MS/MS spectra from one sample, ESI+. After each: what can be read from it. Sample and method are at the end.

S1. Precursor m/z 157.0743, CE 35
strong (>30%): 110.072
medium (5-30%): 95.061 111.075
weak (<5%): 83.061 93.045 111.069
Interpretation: By mass alone: 110.072 C5H8N3+, 95.061 C5H7N2+. The spectrum may be mixed. Observed at 9.1 min.

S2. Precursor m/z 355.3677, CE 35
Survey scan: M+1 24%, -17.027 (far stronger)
strong (>30%): 69.071 [C5H9+] 70.066 [C4H8N+] 83.086 [C6H11+] 84.081 [C5H10N+] 97.102 [C7H13+] 110.072 114.092 [C6H12NO+] 156.077 303.304 321.315 338.341
medium (5-30%): 54.915 81.070 [C6H9+] 86.060 [C4H8NO+] 91.058 95.086 [C7H11+] 100.076 [C5H10NO+] 109.101 [C8H13+] 111.081 [C7H11O+] 135.117 [C10H15+] 147.113 177.164 [C13H21+] 179.178 207.261 217.873 225.971 285.009
Interpretation: Ion C22H47N2O+, likely [M+NH4]+ of C22H43NO; structure open. A better scan would help confirm this. Observed at 9.2 min.

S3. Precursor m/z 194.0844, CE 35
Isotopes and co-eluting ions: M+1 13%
strong (>30%): 72.081 [C4H10N+] 194.085 [C7H16NO3S+ precursor]
medium (5-30%): 123.011 [C3H7O3S+ loss of C4H9N] 135.044
weak (<5%): 56.050 59.050 60.947 70.066 [C4H8N+] 71.074 80.033 84.081 [C5H10N+] 127.086 137.834 141.021 147.080 151.984 163.039 178.917
Interpretation: Tentatively 3-[2-hydroxypropyl(methyl)amino]propane-1-sulfonic acid, CC(O)CN(C)CCCS(=O)(=O)O or a related isomer (C7H17NO4S, [M+H-H2O]+). Observed at 9.2 min.
Structure candidates for C7H17NO4S [M+H-H2O]+, most likely first: 3-[2-hydroxypropyl(methyl)amino]propane-1-sulfonic acid, CC(O)CN(C)CCCS(=O)(=O)O: 27%; C[N+](C)(CCO)CCCS(=O)(=O)[O-]: 3%; not listed: 70%

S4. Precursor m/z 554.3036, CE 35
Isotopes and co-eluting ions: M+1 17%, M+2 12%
strong (>30%): 70.066 [C4H8N+] 127.087 [C6H11N2O+] 155.081 [C7H11N2O2+] 255.145 554.304 [C23H40N9O7+ precursor]
medium (5-30%): 112.087 [C5H10N3+] 115.087 [C5H11N2O+] 116.071 [C5H10NO2+] 140.082 [C6H10N3O+] 152.082 [C7H10N3O+] 158.092 [C6H12N3O2+] 175.119 [C6H15N4O2+] 208.108 [C10H14N3O2+] 212.103 [C9H14N3O3+] 212.139 [C10H18N3O2+] 215.114 [C8H15N4O3+] 226.119 [C10H16N3O3+] 283.140 304.866 312.167 [C13H22N5O4+] 329.193 [C13H25N6O4+] 537.278 [C23H37N8O7+ loss of NH3]
weak (<5%): 86.060 [C4H8NO+] 213.123 [C10H17N2O3+] 238.118 [C11H16N3O3+] 272.172 [C11H22N5O3+] 355.070 369.188
Interpretation: Tentatively CC(NC(=O)C1CCCN1C(=O)CN)C(=O)NCC(=O)N1CCCC1C(=O)NC(CCCN=C(N)N)C(=O)O or a related isomer (C23H39N9O7, [M+H]+). Class: Polypeptides. Observed at 9.1 min.
Structure candidates for C23H39N9O7 [M+H]+, most likely first: CC(NC(=O)C1CCCN1C(=O)CN)C(=O)NCC(=O)N1CCCC1C(=O)NC(CCCN=C(N)N)C(=O)O: 15%; not listed: 85%

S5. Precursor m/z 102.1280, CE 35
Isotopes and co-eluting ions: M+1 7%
strong (>30%): 102.128 [C6H16N+ precursor]
medium (5-30%): 74.097 [C4H12N+ loss of C2H4]
weak (<5%): 56.050 58.066 [C3H8N+ loss of C3H8] 72.081 [C4H10N+ loss of C2H6] 84.045
Interpretation: Ion formula probably C6H16N+. Class: Organonitrogen compounds. Observed at 9.1 min.
Structure candidates for C6H15N [M+H]+, most likely first: Triethylamine, CCN(CC)CC: 41%; hexylamine, CCCCCCN: 13%; not listed: 46%

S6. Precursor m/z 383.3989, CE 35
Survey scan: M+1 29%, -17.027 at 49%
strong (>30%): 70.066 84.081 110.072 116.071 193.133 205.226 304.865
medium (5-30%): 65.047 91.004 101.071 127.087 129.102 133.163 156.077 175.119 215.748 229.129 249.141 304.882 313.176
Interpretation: By mass alone: 156.077 C6H10N3O2+, 129.102 C6H13N2O+, 127.087 C6H11N2O+, 116.071 C5H10NO2+, 110.072 C5H8N3+, 101.071 C4H9N2O+, 84.081 C5H10N+, 70.066 C4H8N+. Observed at 9.2 min.

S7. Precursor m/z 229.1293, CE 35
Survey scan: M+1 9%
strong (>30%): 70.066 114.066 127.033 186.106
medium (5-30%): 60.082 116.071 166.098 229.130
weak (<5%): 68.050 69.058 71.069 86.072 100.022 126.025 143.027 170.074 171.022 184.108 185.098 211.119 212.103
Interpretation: Tentatively CC1NC(=NCCCC(N)C(=O)O)N=C1O (C9H16N4O3, [M+H]+). Observed at 9.1 min.

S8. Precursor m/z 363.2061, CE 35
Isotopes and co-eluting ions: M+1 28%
strong (>30%): 72.081 [C4H10N+] 169.097 [C8H13N2O2+] 240.170 [C12H22N3O2+] 346.179 [C15H28N3O4S+ loss of NH3] 363.206 [C15H31N4O4S+ precursor]
medium (5-30%): 58.066 [C3H8N+] 70.066 [C4H8N+] 75.092 [C3H11N2+] 84.081 [C5H10N+] 118.032 [C4H8NOS+] 127.087 [C6H11N2O+] 151.087 [C8H11N2O+] 203.085 [C8H15N2O2S+] 222.160 [C12H20N3O+] 257.197 [C12H25N4O2+] 274.159 [C12H24N3O2S+ loss of C3H7NO2] 275.106 [C11H19N2O4S+ loss of C4H12N2] 292.132 [C11H22N3O4S+ loss of C4H9N]
weak (<5%): 110.072 [C5H8N3+] 112.112 [C7H14N+] 129.103 [C6H13N2O+] 129.138 [C7H17N2+] 153.102 [C8H13N2O+] 168.113 [C8H14N3O+] 171.076 [C7H11N2O3+] 175.119 [C6H15N4O2+] 186.123 [C8H16N3O2+] 304.877
Interpretation: Ion C15H31N4O4S+, likely [M+H]+ of C15H30N4O4S; structure open. Observed at 9.1 min.

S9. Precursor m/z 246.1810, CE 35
strong (>30%): 70.066 [C4H8N+] 84.081 [C5H10N+] 129.102 [C6H13N2O+]
medium (5-30%): 71.069 115.087 [C5H11N2O+] 116.071 [C5H10NO2+] 130.086 [C6H12NO2+] 136.062 147.113 [C6H15N2O2+ loss of C5H9NO] 175.119 184.090 185.094 186.086 187.108 [C8H15N2O3+ loss of C3H9N] 188.092 229.155 [C11H21N2O3+ loss of NH3] 246.181 [C11H24N3O3+ precursor]
weak (<5%): 72.081 84.045 85.085 90.055 101.108 114.055 125.017 142.086 143.027 154.050 202.101
Interpretation: Tentatively Lysylvaline, CC(C)C(NC(=O)C(N)CCCCN)C(=O)O or a related isomer (C11H23N3O3, [M+H]+). Class: Carboxylic acids and derivatives. Observed at 9.1 min.
Structure candidates for C11H23N3O3 [M+H]+, most likely first: Lysylvaline, CC(C)C(NC(=O)C(N)CCCCN)C(=O)O: 19%; not listed: 81%

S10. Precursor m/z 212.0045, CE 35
strong (>30%): 72.081 [C4H10N+] 90.092 120.012 [C3H6NO2S+ loss of C2H4O2S] 123.011 [C3H7O3S+ loss of C2H3NOS] 168.069
medium (5-30%): 53.024 73.029 [C3H5O2+] 74.007 [C2H4NS+] 194.978 [C5H7O4S2+ loss of NH3]
Interpretation: Ion formula probably C5H10NO4S2+. The spectrum may be mixed. Observed at 9.2 min.

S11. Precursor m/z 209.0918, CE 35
strong (>30%): 87.045 [C4H7O2+ (*CCCC(=O)O)] 123.055 [C6H7N2O+ loss of C4H6O2] 209.092 [C10H13N2O3+ precursor]
medium (5-30%): 70.066 [C4H8N+] 106.029 [C6H4NO+] 175.119
weak (<5%): 60.045 [C2H6NO+] 65.055 80.050 84.081 110.072 115.048 115.087 117.066 121.119 124.058 129.102 139.087 183.184 204.807 204.817
Interpretation: [M]+ of C10H13N2O3, probably 4-(3-carbamoylpyridin-1-ium-1-yl)butanoic acid, NC(=O)c1ccc[n+](CCCC(=O)O)c1. Observed at 9.1 min.
Structure candidates for C10H13N2O3 [M]+, most likely first: 4-(3-carbamoylpyridin-1-ium-1-yl)butanoic acid, NC(=O)c1ccc[n+](CCCC(=O)O)c1: 71%; not listed: 29%

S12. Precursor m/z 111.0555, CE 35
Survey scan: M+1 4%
strong (>30%): 83.061 [C4H7N2+ loss of CO] 111.056 [C5H7N2O+ precursor]
medium (5-30%): 82.053 93.045 [C5H5N2+ loss of H2O]
weak (<5%): 56.050 65.036 65.069 65.098 80.019 81.045 84.064 94.049 95.061
Interpretation: [M+H]+ of C5H6N2O, probably Imidazole-4-acetaldehyde, O=CCc1c[nH]cn1. Class: Azoles. Observed at 9.1 min.
Structure candidates for C5H6N2O [M+H]+, most likely first: Imidazole-4-acetaldehyde, O=CCc1c[nH]cn1: 80%; not listed: 20%

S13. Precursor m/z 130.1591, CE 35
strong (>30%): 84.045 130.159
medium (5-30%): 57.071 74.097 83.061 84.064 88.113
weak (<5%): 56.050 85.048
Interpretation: The ion is C8H20N+. A better scan would help confirm this. Much of the strong signal is not assigned to this ion. The spectrum may be mixed. Observed at 9.2 min.

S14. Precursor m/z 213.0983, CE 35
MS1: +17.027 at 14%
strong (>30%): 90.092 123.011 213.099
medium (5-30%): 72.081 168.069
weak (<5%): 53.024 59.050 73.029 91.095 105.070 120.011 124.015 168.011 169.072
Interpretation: The ion is C7H18NO4S+. Class: Organic sulfonic acids and derivatives. What was isolated is the M+1 isotope of that ion. Observed at 9.2 min.

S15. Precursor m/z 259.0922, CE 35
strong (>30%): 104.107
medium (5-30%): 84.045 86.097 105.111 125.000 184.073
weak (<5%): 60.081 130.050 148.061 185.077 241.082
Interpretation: The ion is C10H15N2O6+. The spectrum may be mixed. Observed at 9.2 min.

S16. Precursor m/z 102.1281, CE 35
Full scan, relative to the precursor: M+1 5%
strong (>30%): 102.128 [C6H16N+ precursor]
medium (5-30%): 58.066 [C3H8N+ loss of C3H8] 74.097 [C4H12N+ loss of C2H4] 84.045
weak (<5%): 56.050 72.081 [C4H10N+ loss of C2H6]
Interpretation: Ion C6H16N+, likely [M+H]+ of C6H15N; structure open. Class: Organonitrogen compounds. Observed at 9.3 min.
Structure candidates for C6H15N [M+H]+, most likely first: Triethylamine, CCN(CC)CC: 44%; hexylamine, CCCCCCN: 11%; not listed: 45%

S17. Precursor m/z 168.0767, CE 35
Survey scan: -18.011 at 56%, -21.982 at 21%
strong (>30%): 95.061 [C5H7N2+ loss of C2H3NO2] 124.087 [C6H10N3+ loss of CO2]
medium (5-30%): 97.077 [C5H9N2+ loss of C2HNO2] 107.061 [C6H7N2+ loss of CH3NO2] 121.084
weak (<5%): 109.064 123.011 125.090 168.077 [C7H10N3O2+ precursor]
Interpretation: [M+H]+ of C7H9N3O2, probably Spinacine, O=C(O)C1Cc2[nH]cnc2CN1. Observed at 9.2 min.
Structure candidates for C7H9N3O2 [M+H]+, most likely first: Spinacine, O=C(O)C1Cc2[nH]cnc2CN1: 76%; not listed: 24%

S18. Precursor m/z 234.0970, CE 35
strong (>30%): 70.066 [C4H8N+] 97.029 [C5H5O2+] 110.072 123.056 128.071 [C6H10NO2+] 143.058 170.081 [C8H12NO3+ loss of CH2O2 + H2O] 188.092 [C8H14NO4+ loss of CH2O2] 216.087 [C9H14NO5+ loss of H2O] 234.097 [C9H16NO6+ precursor]
medium (5-30%): 56.050 [C3H6N+] 60.045 [C2H6NO+] 65.090 74.061 [C3H8NO+] 84.045 [C4H6NO+] 84.081 [C5H10N+] 86.061 [C4H8NO+] 102.055 [C4H8NO2+] 112.087 129.074 130.050 [C5H8NO3+] 168.066 [C8H10NO3+ loss of CH6O3] 188.037
Interpretation: Ion C9H16NO6+, likely [M+H]+ of C9H15NO6; structure open. Class: Carboxylic acids and derivatives. Observed at 9.1 min.
Structure candidates for C9H15NO6 [M+H]+, most likely first: CC(O)C(NC(=O)CCCC(=O)O)C(=O)O (in silico): 8%; CC(CC(=O)O)C(=O)NC(C(=O)O)C(C)O: 3%; not listed: 89%

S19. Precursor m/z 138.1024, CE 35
strong (>30%): 95.061 [C5H7N2+ loss of C2H5N] 138.103 [C7H12N3+ precursor]
medium (5-30%): 67.940 67.969 75.063 76.951 109.063 109.077 [C6H9N2+ loss of CH3N] 121.094
Interpretation: Ion C7H12N3+, likely [M+H]+ of C7H11N3; structure open. Observed at 9.2 min.

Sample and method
Source: Bacteroides thetaiotaomicron
Acquired on: Thermo Q-Exactive HF
Study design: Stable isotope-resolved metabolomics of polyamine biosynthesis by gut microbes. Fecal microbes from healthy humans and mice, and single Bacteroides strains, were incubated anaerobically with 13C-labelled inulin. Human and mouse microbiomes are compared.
Sample metadata: material: microbial cells; method: HILIC-HRMS; time: 24 h; strain: ATCC 29148; treatment: 13C-labelled inulin tracer
Title: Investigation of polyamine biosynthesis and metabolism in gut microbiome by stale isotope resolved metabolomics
